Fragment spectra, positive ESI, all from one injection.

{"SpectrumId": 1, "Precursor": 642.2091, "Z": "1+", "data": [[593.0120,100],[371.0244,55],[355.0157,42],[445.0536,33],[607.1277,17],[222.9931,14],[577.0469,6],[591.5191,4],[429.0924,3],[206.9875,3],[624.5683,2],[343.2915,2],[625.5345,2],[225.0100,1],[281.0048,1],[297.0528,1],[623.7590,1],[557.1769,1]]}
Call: Reads as siloxane background ion. A better scan would help confirm this. RT = 779 s

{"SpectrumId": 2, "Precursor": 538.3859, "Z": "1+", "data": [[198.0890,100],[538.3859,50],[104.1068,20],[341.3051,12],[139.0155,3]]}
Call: C27H57NO7P+; most likely C27H56NO7P as [M+H]+. No structure assigned. Class: Glycerophospholipids. RT = 633 s.
Structure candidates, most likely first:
CCCCCCCCCCCCCCCCOCC(COP(=O)([O-])OCCC[N+](C)(C)C)OC(C)=O as [M+H]+: 0.07
CCCCCCCCCCCCCCCCOCC(COP(=O)(OC)OCC[N+](C)(C)C)OC(C)=O as [M]+: 0.04
CCCCCCCCCCCCCCCCCC(=O)OCC(O)COP(=O)([O-])OCCC[N+](C)(C)C as [M+H]+: 0.04
not listed: 0.85
Assigned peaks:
104.1068: C5H14NO+
198.0890: C6H17NO4P+
341.3051: C21H41O3+
538.3859: C27H57NO7P+ precursor

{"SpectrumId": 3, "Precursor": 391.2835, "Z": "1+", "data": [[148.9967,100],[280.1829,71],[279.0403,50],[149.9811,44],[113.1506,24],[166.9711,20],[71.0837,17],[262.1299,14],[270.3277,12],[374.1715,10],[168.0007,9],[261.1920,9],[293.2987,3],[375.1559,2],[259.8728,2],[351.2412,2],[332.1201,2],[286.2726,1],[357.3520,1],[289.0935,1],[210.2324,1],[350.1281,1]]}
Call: The ion is C24H39O4+. A better scan would help confirm this. Much of the strong signal is not assigned to this ion. RT = 653 s

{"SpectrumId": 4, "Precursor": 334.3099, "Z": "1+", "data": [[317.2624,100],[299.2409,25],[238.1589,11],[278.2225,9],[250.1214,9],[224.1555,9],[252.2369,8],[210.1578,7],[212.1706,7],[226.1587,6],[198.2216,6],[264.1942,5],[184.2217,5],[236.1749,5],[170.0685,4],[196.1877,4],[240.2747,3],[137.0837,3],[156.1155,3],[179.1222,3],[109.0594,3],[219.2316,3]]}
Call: The ion is C22H40NO+. A better scan would help confirm this. Much of the strong signal is not assigned to this ion. RT = 630 s

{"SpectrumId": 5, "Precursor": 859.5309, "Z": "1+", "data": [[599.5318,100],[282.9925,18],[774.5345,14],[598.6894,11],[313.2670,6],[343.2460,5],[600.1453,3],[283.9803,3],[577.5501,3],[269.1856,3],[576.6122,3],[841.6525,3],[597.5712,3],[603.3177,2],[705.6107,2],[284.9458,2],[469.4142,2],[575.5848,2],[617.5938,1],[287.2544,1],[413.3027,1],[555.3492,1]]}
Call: C45H80O13P+; most likely C45H79O13P as [M+H]+. No structure assigned. Class: Glycerophospholipids. A better scan would help confirm this. RT = 890 s

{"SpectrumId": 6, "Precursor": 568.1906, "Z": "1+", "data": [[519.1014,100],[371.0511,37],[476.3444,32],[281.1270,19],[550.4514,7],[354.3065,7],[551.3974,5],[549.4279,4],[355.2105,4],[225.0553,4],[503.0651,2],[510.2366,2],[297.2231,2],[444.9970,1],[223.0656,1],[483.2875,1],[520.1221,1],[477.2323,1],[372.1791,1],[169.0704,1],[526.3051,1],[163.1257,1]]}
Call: Reads as siloxane background ion. A better scan would help confirm this. RT = 660 s

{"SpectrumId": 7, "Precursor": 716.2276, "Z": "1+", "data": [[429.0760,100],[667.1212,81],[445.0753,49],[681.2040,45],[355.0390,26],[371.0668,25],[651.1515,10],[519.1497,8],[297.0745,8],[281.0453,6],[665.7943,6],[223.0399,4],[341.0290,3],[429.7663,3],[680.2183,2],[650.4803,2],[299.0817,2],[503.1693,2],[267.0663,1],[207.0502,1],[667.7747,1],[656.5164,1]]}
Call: Reads as siloxane background ion. A better scan would help confirm this. RT = 900 s

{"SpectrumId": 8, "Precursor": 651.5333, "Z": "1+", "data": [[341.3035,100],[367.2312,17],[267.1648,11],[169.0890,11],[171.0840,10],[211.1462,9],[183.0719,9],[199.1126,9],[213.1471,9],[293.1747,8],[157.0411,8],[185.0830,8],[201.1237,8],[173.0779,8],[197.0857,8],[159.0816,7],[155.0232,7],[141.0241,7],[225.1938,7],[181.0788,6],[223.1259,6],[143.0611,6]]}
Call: C43H71O4+; most likely C43H72O5 as [M+H-H2O]+. No structure assigned. Class: Glycerolipids. A better scan would help confirm this. RT = 989 s.
Assigned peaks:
293.1747: C17H25O4+
341.3035: C21H41O3+

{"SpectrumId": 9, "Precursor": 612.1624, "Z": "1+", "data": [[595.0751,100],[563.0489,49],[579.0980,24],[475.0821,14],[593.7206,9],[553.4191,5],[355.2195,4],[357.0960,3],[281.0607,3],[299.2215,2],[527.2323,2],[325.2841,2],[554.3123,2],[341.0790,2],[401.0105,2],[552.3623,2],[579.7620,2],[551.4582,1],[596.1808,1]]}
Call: Reads as siloxane background ion. A better scan would help confirm this. RT = 844 s

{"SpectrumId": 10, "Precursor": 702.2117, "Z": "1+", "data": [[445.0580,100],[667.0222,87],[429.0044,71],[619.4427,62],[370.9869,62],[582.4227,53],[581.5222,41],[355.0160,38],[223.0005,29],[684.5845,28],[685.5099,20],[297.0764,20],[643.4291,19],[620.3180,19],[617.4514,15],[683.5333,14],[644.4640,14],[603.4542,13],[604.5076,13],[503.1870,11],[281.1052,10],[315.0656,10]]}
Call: Reads as siloxane background ion. A better scan would help confirm this. RT = 707 s

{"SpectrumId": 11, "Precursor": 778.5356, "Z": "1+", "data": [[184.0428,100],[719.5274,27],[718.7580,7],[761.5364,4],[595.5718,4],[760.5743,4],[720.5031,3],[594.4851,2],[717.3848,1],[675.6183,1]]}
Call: Tentative composition C44H77NO8P+. RT = 937 s

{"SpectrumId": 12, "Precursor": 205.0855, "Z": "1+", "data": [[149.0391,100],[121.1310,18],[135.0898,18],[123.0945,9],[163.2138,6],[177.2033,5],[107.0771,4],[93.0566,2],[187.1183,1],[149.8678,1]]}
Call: C12H13O3+; most likely C12H12O3 as [M+H]+. No structure assigned. RT = 827 s

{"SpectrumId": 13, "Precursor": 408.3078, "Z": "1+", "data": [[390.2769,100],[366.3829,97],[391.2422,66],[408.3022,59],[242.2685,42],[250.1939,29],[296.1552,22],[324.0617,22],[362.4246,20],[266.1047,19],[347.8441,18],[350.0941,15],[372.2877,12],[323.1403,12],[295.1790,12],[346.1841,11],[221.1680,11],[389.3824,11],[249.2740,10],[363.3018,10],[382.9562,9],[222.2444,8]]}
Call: Precursor loses 2 H2O to 372.2877. RT = 620 s

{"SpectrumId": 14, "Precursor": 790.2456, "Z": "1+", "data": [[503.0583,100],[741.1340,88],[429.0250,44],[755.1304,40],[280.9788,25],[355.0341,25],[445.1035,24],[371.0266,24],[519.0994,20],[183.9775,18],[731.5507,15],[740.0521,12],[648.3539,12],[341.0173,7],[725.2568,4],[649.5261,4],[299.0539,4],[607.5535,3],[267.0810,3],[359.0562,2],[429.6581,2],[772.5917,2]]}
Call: Reads as siloxane background ion. A better scan would help confirm this. RT = 1021 s

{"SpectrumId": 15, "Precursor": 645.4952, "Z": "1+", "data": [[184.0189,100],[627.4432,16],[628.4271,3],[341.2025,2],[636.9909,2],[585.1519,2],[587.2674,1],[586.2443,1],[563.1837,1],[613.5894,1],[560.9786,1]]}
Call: Tentative composition C35H70N2O6P+. RT = 698 s

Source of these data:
Sample origin: Homo sapiens
Extract: modified Folch chloroform/methanol
Material: plasma
Method: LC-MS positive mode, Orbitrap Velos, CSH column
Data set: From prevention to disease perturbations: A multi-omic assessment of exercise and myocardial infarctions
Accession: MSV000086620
